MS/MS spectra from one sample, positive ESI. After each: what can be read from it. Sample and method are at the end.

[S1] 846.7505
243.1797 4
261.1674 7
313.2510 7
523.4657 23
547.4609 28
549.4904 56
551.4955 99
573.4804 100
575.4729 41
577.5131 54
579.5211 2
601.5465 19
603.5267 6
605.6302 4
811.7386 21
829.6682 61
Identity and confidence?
Composition C53H100NO6+; not identified further. tR 27.3 min.

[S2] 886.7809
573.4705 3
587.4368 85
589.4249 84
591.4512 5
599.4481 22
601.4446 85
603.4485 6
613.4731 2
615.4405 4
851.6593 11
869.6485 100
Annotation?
Ion formula probably C56H104NO6+. Some main peaks are unassigned, so the spectrum may be mixed. tR 27.2 min.

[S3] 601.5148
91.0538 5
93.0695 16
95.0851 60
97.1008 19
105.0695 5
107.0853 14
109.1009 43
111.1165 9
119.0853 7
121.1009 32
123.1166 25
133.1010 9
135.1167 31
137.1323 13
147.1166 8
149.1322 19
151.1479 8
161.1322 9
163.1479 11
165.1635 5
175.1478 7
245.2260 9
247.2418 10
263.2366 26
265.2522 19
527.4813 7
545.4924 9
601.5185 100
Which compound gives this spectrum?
Ion C39H69O4+, likely [M+H-H2O]+ of C39H70O5; structure open. tR 27.5 min.
Assigned peaks: m/z 91.0538 C7H7+; m/z 93.0695 C7H9+; m/z 95.0851 C7H11+; m/z 97.1008 C7H13+; m/z 105.0695 C8H9+; m/z 107.0853 C8H11+; m/z 109.1009 C8H13+; m/z 111.1165 C8H15+; m/z 119.0853 C9H11+; m/z 121.1009 C9H13+; m/z 123.1166 C9H15+; m/z 133.1010 C10H13+; m/z 135.1167 C10H15+; m/z 137.1323 C10H17+; m/z 147.1166 C11H15+; m/z 149.1322 C11H17+; m/z 151.1479 C11H19+; m/z 161.1322 C12H17+; m/z 163.1479 C12H19+; m/z 165.1635 C12H21+; m/z 175.1478 C13H19+; m/z 245.2260 C18H29+; m/z 247.2418 C18H31+; m/z 263.2366 C18H31O+; m/z 265.2522 C18H33O+; m/z 527.4813 C36H63O2+; m/z 545.4924 C36H65O3+; m/z 601.5185 precursor

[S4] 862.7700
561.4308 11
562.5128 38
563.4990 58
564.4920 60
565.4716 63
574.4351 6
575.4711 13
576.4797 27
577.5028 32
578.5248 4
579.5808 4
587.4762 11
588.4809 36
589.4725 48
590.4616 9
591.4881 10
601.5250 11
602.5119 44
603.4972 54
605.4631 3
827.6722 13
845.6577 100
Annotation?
Composition C54H102NO6+; not identified further. The selected precursor is its M+2 isotope peak. tR 27.3 min.

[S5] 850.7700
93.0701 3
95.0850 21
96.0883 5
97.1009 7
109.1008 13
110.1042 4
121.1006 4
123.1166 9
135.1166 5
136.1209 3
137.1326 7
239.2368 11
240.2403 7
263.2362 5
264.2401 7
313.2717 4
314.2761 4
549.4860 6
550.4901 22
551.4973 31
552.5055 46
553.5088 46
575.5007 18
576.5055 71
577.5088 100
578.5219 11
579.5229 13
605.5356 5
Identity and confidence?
Ion formula probably C53H102NO6+. The selected precursor is its M+2 isotope peak. tR 27.5 min.

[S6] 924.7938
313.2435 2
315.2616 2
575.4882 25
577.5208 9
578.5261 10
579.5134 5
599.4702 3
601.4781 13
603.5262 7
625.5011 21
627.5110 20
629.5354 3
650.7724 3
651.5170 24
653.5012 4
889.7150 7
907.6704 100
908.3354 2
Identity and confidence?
Ion formula probably C59H106NO6+. Some main peaks are unassigned, so the spectrum may be mixed. tR 27.2 min.

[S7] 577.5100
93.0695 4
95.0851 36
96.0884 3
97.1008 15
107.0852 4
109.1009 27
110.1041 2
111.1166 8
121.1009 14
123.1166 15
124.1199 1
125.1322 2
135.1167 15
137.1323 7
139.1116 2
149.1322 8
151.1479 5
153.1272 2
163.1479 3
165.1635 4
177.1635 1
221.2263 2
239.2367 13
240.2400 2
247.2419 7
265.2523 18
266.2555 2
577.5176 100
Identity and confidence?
By mass alone: 165.1635 C12H21+, 163.1479 C12H19+, 153.1272 C10H17O+, 151.1479 C11H19+, 149.1322 C11H17+, 137.1323 C10H17+, 135.1167 C10H15+, 125.1322 C9H17+, 123.1166 C9H15+, 121.1009 C9H13+, 111.1166 C8H15+, 109.1009 C8H13+, 107.0852 C8H11+, 97.1008 C7H13+, 95.0851 C7H11+, 93.0695 C7H9+. tR 27.5 min.

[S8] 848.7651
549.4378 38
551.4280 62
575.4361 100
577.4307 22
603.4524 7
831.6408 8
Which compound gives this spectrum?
Composition C53H102NO6+; not identified further. This scan alone may not settle the call. Some main peaks are unassigned, so the spectrum may be mixed. tR 27.5 min.

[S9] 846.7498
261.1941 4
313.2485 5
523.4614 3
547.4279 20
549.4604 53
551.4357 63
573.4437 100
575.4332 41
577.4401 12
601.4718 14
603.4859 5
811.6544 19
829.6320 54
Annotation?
Ion formula probably C53H100NO6+. Some main peaks are unassigned, so the spectrum may be mixed. tR 27.2 min.

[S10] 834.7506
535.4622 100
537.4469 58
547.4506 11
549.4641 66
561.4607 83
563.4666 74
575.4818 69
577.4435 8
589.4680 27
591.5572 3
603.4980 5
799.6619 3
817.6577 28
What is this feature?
Ion formula probably C52H100NO6+. Some main peaks are unassigned, so the spectrum may be mixed. tR 27.2 min.

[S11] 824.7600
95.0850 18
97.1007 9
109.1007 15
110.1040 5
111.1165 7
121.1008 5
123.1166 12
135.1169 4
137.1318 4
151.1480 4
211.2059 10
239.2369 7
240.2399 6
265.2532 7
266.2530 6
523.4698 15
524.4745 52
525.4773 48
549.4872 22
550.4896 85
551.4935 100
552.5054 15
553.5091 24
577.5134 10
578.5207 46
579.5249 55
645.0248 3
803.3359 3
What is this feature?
By mass alone: 123.1166 C9H15+, 121.1008 C9H13+, 111.1165 C8H15+, 109.1007 C8H13+, 97.1007 C7H13+, 95.0850 C7H11+. tR 27.4 min.

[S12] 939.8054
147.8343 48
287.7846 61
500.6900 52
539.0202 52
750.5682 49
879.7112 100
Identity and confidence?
Ion formula probably C59H107N2O6+. This ion alone may not settle the call. tR 27.2 min.

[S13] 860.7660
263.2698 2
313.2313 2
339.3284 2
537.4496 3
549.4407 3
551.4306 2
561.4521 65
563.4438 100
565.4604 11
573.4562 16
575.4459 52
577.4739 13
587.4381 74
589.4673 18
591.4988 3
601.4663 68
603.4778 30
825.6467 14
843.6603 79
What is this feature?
Composition C54H102NO6+; not identified further. This scan alone may not settle the call. Some main peaks are unassigned, so the spectrum may be mixed. tR 27.4 min.

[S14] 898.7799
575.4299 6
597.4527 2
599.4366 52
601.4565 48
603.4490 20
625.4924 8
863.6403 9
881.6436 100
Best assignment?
Ion formula probably C57H104NO6+. Some main peaks are unassigned, so the spectrum may be mixed. tR 27.2 min.

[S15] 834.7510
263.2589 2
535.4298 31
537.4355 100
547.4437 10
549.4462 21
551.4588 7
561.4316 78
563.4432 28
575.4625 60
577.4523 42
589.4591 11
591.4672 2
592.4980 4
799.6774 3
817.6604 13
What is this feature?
Composition C52H100NO6+; not identified further. This scan alone may not settle the call. Some main peaks are unassigned, so the spectrum may be mixed. tR 27.3 min.

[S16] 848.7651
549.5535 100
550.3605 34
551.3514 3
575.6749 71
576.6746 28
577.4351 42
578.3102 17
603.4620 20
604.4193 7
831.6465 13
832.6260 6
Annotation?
Ion formula probably C53H102NO6+. Some main peaks are unassigned, so the spectrum may be mixed. tR 27.4 min.

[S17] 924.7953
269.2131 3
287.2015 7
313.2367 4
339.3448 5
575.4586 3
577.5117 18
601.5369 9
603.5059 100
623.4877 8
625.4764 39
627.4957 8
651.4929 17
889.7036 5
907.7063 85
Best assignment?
Ion formula probably C59H106NO6+. Some main peaks are unassigned, so the spectrum may be mixed. tR 27.4 min.

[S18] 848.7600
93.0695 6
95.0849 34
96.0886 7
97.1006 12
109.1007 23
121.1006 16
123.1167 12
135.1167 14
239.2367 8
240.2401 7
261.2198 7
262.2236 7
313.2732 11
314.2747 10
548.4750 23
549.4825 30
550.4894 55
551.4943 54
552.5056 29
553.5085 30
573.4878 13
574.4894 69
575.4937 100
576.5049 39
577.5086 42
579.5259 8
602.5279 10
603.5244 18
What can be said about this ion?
Ion formula probably C53H100NO6+. The selected precursor is its M+2 isotope peak. tR 27.1 min.

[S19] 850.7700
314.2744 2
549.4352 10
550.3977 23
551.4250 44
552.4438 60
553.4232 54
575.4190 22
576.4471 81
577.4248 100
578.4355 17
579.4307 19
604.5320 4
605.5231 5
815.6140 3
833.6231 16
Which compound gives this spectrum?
Ion formula probably C53H102NO6+. The selected precursor is its M+2 isotope peak. tR 27.6 min.

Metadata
Acquired on: LTQ Velos ETD
Study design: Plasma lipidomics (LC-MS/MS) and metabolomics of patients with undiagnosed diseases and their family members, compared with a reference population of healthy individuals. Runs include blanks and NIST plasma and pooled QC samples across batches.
Run type: pooled QC
Method: LC-MS/MS lipidomics, positive mode
Dataset: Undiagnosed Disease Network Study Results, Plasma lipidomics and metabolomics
